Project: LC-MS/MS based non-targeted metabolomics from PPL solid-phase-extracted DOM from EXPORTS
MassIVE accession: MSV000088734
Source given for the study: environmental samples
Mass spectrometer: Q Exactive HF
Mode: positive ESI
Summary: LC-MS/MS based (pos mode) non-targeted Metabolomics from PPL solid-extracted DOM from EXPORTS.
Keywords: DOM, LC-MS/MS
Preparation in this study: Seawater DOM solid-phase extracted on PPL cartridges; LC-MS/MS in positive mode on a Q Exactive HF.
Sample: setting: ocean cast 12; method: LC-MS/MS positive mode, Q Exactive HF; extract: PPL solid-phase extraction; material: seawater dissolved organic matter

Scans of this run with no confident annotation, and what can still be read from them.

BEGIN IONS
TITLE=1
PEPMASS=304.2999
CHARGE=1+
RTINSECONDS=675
57.0706 5 C4H9+
58.0659 9 C3H8N+
62.9824 2
68.0322 1
68.9906 1
71.0861 3 C5H11+
76.0730 1
80.0501 30 C5H6N+
80.9484 3
85.1019 1
90.9774 1
91.0548 26 C7H7+
129.9874 4
212.2171 1
212.2378 8 C14H30N+ (C7H8 lost)
304.2998 100 precursor
END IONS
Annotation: [M]+ of C21H38N; probably Benzododecinium, CCCCCCCCCCCC[N+](C)(C)Cc1ccccc1 or a near isomer. Confidence 0.71.
Candidates for C21H38N [M]+, with the chance of each: 0.71 Benzododecinium, CCCCCCCCCCCC[N+](C)(C)Cc1ccccc1; 0.06 Cetylpyridinium, CCCCCCCCCCCCCCCC[n+]1ccccc1; 0.23 not listed

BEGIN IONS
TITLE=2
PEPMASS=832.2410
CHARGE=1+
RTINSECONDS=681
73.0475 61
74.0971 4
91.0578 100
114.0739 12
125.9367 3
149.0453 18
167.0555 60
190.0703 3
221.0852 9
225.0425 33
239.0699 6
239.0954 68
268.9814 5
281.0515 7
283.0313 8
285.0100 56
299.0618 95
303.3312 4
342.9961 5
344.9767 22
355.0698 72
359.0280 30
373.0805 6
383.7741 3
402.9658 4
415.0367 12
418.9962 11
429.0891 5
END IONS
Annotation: Likely siloxane background ion. Confidence 0.95.

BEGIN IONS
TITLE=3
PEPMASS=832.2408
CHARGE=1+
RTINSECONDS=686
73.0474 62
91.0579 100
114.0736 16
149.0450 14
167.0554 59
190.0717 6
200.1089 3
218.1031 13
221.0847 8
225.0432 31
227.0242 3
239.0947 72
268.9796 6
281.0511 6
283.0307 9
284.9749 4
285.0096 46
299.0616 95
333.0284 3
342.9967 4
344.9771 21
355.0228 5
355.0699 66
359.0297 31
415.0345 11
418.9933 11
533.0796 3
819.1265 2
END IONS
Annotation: Likely siloxane background ion. Confidence 0.95.

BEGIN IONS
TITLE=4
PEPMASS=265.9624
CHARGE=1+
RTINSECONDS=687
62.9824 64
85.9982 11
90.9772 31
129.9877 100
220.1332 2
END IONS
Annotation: Likely inorganic or metal-containing ion. Confidence 0.80.

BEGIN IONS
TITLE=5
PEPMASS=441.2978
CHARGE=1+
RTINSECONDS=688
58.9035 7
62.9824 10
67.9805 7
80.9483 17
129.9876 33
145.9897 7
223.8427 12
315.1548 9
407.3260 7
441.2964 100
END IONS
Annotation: The ion is C26H42NaO4+. A better scan would help confirm this.

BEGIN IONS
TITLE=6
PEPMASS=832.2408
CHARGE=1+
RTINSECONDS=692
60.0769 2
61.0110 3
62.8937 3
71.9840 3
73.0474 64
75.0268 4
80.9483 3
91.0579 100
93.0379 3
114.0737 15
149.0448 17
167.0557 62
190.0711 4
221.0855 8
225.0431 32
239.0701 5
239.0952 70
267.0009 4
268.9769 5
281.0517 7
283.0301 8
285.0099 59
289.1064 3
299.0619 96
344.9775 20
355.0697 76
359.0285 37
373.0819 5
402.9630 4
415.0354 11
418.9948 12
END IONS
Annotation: Likely siloxane background ion. Confidence 0.95.

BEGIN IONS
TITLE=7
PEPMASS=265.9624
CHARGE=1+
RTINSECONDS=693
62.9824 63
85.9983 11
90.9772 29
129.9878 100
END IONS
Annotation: Likely inorganic or metal-containing ion. Confidence 0.80.

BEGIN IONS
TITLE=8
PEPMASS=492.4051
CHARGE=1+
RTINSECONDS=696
57.0706 11 C4H9+
68.9148 5
74.0971 100
162.0974 5
210.1855 28 C13H24NO+
211.1884 17
385.1760 14
END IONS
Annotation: Tentative composition C30H54NO4+. A better scan would help confirm this. Confidence 0.72.

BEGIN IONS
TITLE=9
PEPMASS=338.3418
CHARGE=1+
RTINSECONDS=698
55.0549 11 C4H7+
57.0705 19 C4H9+
69.0705 16 C5H9+
71.0861 5 C5H11+
81.0703 8 C6H9+
83.0859 20 C6H11+
85.1018 5 C6H13+
88.0761 6 C4H10NO+
95.0857 9 C7H11+
97.1013 18 C7H13+
100.0762 5 C5H10NO+
102.0918 6 C5H12NO+
109.1016 7 C8H13+
111.1173 8 C8H15+
135.1171 7 C10H15+
149.1319 6
155.0084 5
177.0381 5
239.0303 5
256.2636 100 C16H34NO+ (C6H10 lost)
303.3097 6
330.8920 5
338.3423 56 precursor
END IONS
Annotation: Ion C22H44NO+, likely [M+H]+ of C22H43NO; structure open. Confidence 0.75.

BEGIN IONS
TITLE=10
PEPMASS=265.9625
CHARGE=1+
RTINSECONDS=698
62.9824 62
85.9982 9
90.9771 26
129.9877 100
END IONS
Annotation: Likely inorganic or metal-containing ion. Confidence 0.80.

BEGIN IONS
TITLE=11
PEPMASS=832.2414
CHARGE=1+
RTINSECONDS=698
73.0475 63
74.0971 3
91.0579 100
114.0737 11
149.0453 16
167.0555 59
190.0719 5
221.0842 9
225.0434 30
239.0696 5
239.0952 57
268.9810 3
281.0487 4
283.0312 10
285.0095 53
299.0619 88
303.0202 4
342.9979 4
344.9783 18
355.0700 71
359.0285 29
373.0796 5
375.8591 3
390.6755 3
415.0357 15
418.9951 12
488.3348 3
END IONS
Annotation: Likely siloxane background ion. Confidence 0.95.

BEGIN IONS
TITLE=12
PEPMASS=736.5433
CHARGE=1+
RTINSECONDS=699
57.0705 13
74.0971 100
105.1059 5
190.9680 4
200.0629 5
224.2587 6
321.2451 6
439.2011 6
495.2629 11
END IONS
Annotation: Low-mass fragments fit 74.0971 C4H12N+, 57.0705 C4H9+. Formula: undetermined. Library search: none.

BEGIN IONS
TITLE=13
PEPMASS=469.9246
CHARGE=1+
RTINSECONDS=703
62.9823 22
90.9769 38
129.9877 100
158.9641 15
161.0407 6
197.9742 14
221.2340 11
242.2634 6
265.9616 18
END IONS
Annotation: Likely inorganic or metal-containing ion. Confidence 0.80.

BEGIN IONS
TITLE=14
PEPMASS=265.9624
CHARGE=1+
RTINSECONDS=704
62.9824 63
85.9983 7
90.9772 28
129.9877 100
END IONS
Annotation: Likely inorganic or metal-containing ion. Confidence 0.80.

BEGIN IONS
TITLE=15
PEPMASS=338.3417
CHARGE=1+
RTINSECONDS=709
55.0550 30 C4H7+
57.0706 73 C4H9+
67.0549 18 C5H7+
69.0705 92 C5H9+
71.0861 51 C5H11+
72.0813 9 C4H10N+
79.0546 6 C6H7+
81.0705 49 C6H9+
83.0861 100 C6H11+
85.1019 23 C6H13+
86.0607 15 C4H8NO+
93.0704 22 C7H9+
95.0861 44 C7H11+
97.0652 23 C6H9O+
97.1016 79 C7H13+
100.0762 27 C5H10NO+
107.0858 23 C8H11+
109.1015 31 C8H13+
111.0808 22 C7H11O+
111.1172 37 C8H15+
114.0916 29 C6H12NO+
121.1014 30 C9H13+
123.1169 11 C9H15+
125.0966 13 C8H13O+
125.1325 13 C9H17+
128.1072 15 C7H14NO+
135.1169 33 C10H15+
139.1118 10 C9H15O+
142.1226 10 C8H16NO+
149.1326 18 C11H17+
163.1480 13 C12H19+
177.1629 6
247.2425 6
303.3045 22
321.3144 20
338.3419 39 precursor
END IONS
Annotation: Ion C22H44NO+, likely [M+H]+ of C22H43NO; structure open. Likely class: Fatty Acyls. Confidence 0.94.

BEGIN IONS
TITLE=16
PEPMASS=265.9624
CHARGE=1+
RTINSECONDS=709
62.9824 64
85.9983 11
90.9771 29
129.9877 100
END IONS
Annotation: Likely inorganic or metal-containing ion. Confidence 0.80.
